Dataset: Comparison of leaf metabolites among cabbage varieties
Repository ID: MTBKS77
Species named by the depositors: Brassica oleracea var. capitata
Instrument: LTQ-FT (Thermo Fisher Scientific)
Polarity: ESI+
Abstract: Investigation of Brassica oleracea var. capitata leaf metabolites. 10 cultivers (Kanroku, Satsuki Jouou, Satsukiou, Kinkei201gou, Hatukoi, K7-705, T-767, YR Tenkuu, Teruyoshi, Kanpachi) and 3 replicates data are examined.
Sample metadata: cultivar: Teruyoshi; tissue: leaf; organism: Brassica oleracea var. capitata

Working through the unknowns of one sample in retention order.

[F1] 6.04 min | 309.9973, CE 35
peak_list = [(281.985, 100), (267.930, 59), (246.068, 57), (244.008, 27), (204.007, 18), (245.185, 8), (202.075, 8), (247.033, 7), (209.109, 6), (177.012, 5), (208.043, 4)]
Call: Likely inorganic or metal-containing ion. A better scan would help confirm this.

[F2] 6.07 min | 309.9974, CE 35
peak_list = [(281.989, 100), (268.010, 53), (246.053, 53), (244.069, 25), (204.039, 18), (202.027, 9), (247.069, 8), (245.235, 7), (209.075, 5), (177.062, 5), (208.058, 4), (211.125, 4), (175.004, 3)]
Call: Likely inorganic or metal-containing ion. A better scan would help confirm this.

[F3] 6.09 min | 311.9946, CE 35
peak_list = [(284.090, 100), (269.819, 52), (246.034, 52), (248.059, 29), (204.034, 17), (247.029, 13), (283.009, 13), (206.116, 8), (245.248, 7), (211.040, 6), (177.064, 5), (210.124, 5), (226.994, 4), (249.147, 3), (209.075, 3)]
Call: Likely inorganic or metal-containing ion. A better scan would help confirm this.

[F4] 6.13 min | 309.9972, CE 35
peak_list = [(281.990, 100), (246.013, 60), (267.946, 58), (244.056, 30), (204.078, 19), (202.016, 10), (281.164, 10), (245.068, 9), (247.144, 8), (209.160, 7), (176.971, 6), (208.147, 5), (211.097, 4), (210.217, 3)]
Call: Likely inorganic or metal-containing ion. A better scan would help confirm this.

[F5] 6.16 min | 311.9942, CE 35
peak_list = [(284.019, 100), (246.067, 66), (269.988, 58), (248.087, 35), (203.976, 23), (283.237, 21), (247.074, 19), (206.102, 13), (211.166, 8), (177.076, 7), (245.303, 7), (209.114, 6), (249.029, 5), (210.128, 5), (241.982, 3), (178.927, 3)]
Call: Likely inorganic or metal-containing ion. A better scan would help confirm this.

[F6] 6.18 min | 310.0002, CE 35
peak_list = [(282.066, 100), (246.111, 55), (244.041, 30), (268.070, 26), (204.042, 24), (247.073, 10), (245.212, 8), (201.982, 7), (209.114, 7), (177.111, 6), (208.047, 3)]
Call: Likely inorganic or metal-containing ion. A better scan would help confirm this.

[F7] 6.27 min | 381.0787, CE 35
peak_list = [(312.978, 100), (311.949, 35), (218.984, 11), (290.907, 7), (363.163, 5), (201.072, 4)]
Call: Likely inorganic or metal-containing ion.

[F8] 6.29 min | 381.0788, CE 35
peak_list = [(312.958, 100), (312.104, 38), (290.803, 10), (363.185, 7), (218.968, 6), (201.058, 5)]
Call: Likely inorganic or metal-containing ion. A better scan would help confirm this.

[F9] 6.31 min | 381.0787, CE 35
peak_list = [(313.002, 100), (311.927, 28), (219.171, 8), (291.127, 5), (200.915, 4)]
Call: Likely inorganic or metal-containing ion. A better scan would help confirm this.

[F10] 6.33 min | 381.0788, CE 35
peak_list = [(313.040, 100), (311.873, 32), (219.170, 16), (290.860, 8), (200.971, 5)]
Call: Likely inorganic or metal-containing ion. A better scan would help confirm this.

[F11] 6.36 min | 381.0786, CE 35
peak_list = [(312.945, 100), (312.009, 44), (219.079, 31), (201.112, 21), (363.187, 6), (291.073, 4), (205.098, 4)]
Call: Likely inorganic or metal-containing ion. A better scan would help confirm this.

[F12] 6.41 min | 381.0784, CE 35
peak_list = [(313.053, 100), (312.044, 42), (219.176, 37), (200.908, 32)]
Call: Likely inorganic or metal-containing ion. A better scan would help confirm this.

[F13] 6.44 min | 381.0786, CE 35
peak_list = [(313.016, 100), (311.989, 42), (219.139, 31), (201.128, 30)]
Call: Likely inorganic or metal-containing ion. A better scan would help confirm this.

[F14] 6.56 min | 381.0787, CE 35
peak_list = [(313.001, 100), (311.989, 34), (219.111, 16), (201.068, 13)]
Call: Likely inorganic or metal-containing ion. A better scan would help confirm this.

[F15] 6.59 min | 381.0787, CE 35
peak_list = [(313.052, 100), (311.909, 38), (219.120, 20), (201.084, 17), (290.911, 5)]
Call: Likely inorganic or metal-containing ion. A better scan would help confirm this.
